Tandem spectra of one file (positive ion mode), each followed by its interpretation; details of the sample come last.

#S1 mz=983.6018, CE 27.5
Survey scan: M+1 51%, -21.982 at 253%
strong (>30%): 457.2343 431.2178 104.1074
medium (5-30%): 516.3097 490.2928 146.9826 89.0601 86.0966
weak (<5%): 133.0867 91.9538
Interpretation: Fragments with one fitting formula: 104.1074 C5H14NO+, 89.0601 C4H9O2+, 86.0966 C5H12N+. It comes off at 146 s.

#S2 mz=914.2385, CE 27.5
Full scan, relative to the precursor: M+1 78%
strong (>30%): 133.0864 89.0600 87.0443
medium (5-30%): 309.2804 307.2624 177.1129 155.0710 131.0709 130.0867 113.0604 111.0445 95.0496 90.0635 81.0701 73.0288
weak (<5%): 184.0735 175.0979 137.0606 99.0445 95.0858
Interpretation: Fragments with one fitting formula: 89.0600 C4H9O2+, 87.0443 C4H7O2+, 81.0701 C6H9+, 73.0288 C3H5O2+. It comes off at 149 s.

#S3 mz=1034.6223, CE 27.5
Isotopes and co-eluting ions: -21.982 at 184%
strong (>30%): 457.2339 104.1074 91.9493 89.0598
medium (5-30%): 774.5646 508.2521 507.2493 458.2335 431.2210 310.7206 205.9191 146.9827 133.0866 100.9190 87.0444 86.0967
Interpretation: Fragments with one fitting formula: 104.1074 C5H14NO+, 89.0598 C4H9O2+, 87.0444 C4H7O2+, 86.0967 C5H12N+. It comes off at 147 s.

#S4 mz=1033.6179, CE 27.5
strong (>30%): 507.2508 104.1074 [C5H14NO+] 91.9523 89.0604
medium (5-30%): 834.1100 688.5638 566.3266 490.2943 457.2354 431.2184 309.2794 288.2519 [C16H34NO3+] 281.2479 184.0751 146.9827 [C2H5NaO4P+] 133.0870 97.9282 86.0969 [C5H12N+] 74.0421 73.0289 [C3H5O2+]
Interpretation: Tentatively the lipid LPC 17:2 (C25H48NO7P, [2M+Na]+). This ion alone may not settle the call. It comes off at 148 s.

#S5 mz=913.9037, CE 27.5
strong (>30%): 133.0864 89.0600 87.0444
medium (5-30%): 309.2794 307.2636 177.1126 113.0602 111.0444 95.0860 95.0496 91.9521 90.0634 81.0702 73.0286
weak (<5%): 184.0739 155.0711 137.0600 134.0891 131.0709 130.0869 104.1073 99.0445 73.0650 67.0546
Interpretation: Fragments with one fitting formula: 95.0860 C7H11+, 89.0600 C4H9O2+, 87.0444 C4H7O2+, 81.0702 C6H9+, 73.0286 C3H5O2+. The spectrum may be mixed. It comes off at 149 s.

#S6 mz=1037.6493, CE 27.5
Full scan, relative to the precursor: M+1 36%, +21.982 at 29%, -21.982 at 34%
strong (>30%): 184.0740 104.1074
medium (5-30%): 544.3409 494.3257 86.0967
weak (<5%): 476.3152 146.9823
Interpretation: Fragments with one fitting formula: 104.1074 C5H14NO+, 86.0967 C5H12N+. It comes off at 148 s.

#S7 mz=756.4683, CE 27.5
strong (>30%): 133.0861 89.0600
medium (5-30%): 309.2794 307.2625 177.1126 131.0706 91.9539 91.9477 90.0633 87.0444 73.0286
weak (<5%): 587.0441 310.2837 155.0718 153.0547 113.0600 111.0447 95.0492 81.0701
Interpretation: Fragments with one fitting formula: 89.0600 C4H9O2+, 87.0444 C4H7O2+, 73.0286 C3H5O2+. Ranked ion formulas (unconfirmed): C43H66NO10+, score 0.09. The spectrum may be mixed. It comes off at 149 s.

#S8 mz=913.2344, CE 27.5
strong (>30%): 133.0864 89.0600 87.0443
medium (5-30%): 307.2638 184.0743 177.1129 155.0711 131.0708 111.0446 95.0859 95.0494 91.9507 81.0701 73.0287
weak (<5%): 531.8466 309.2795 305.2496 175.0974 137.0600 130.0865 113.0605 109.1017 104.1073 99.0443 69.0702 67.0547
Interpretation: Fragments with one fitting formula: 95.0859 C7H11+, 89.0600 C4H9O2+, 87.0443 C4H7O2+, 81.0701 C6H9+, 73.0287 C3H5O2+. It comes off at 149 s.

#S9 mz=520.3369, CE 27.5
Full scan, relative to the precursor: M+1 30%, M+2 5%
strong (>30%): 184.0741 [C5H15NO4P+]
weak (<5%): 104.1073 [C5H14NO+] 86.0967
Interpretation: Probably LPC 18:2, C26H50NO7P, as [M+H]+. It comes off at 151 s.

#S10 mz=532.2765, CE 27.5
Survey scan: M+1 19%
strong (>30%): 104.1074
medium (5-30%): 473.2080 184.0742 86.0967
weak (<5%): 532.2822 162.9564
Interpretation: Fragments with one fitting formula: 104.1074 C5H14NO+, 86.0967 C5H12N+. Ranked ion formulas (unconfirmed): C24H48KNO7P+, score 0.13. It comes off at 146 s.

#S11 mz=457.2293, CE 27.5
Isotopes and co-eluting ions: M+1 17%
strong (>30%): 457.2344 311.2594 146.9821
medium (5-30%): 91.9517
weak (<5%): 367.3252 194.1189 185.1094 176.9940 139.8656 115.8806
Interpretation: Ranked ion formulas (unconfirmed): C21H39NaO7P+, score 0.31. It comes off at 146 s.

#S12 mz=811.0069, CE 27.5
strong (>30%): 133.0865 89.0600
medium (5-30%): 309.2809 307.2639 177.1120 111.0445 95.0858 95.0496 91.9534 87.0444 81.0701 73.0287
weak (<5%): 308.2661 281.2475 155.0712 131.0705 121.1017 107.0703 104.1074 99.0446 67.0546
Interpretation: Fragments with one fitting formula: 95.0858 C7H11+, 89.0600 C4H9O2+, 87.0444 C4H7O2+, 81.0701 C6H9+, 73.0287 C3H5O2+. It comes off at 149 s.

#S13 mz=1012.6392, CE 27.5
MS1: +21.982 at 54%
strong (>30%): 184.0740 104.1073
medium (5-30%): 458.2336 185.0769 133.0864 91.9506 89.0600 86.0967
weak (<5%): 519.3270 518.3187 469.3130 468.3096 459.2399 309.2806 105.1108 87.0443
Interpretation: Fragments with one fitting formula: 104.1073 C5H14NO+, 89.0600 C4H9O2+, 86.0967 C5H12N+. It comes off at 146 s.

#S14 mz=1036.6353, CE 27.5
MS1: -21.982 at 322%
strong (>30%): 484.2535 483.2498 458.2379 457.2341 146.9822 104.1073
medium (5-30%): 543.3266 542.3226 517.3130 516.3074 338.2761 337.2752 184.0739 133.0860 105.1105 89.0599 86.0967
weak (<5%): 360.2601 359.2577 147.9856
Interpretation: Fragments with one fitting formula: 104.1073 C5H14NO+, 89.0599 C4H9O2+, 86.0967 C5H12N+. It comes off at 149 s.

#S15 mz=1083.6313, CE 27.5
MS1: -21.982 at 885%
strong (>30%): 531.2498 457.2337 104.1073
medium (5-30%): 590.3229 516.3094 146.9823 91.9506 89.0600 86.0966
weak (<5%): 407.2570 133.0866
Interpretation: Fragments with one fitting formula: 104.1073 C5H14NO+, 89.0600 C4H9O2+, 86.0966 C5H12N+. It comes off at 148 s.

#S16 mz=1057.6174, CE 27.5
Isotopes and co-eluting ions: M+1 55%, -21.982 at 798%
strong (>30%): 531.2488 431.2199 104.1072 [C5H14NO+]
medium (5-30%): 590.3246 490.2892 483.2502 379.3570 184.0729 146.9822 [C2H5NaO4P+] 133.0865 91.9546 91.9486 89.0600 86.0969 [C5H12N+]
weak (<5%): 173.0285
Interpretation: Tentatively the lipid LPC 18:3 (C26H48NO7P, [2M+Na]+). This ion alone may not settle the call. It comes off at 146 s.

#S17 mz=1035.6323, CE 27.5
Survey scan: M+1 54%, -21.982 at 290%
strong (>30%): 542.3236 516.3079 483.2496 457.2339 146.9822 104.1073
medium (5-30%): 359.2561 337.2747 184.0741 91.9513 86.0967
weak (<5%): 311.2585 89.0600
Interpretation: Fragments with one fitting formula: 104.1073 C5H14NO+, 86.0967 C5H12N+. It comes off at 149 s.

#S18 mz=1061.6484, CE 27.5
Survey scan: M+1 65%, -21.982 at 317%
strong (>30%): 542.3233 483.2498 184.0739 146.9822 [C2H5NaO4P+] 104.1073 [C5H14NO+]
medium (5-30%): 568.3402 494.3258 359.2581 337.2745 86.0967 [C5H12N+]
weak (<5%): 508.2506 476.3166 458.2365
Interpretation: Ion formula probably C52H100N2NaO14P2+. It comes off at 151 s.

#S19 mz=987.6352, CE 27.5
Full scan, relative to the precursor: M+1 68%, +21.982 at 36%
strong (>30%): 494.3259 184.0739 [C5H15NO4P+] 104.1073 [C5H14NO+]
medium (5-30%): 476.3153 468.3104 89.0599 86.0967 [C5H12N+]
Interpretation: Ion formula probably C48H97N2O14P2+. Likely class: Glycerophospholipids. It comes off at 148 s.

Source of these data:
Species: Mus musculus
MS platform: Thermo Q Exactive Orbitrap
Material: blood plasma
Medium: linoleic acid-enriched diet
Treatment: vehicle
Sample: chromatography: Reversed phase; Thermo Acclaim C30 (150 x 2.1mm,3um); sample source: Plasma; diet: LA
Data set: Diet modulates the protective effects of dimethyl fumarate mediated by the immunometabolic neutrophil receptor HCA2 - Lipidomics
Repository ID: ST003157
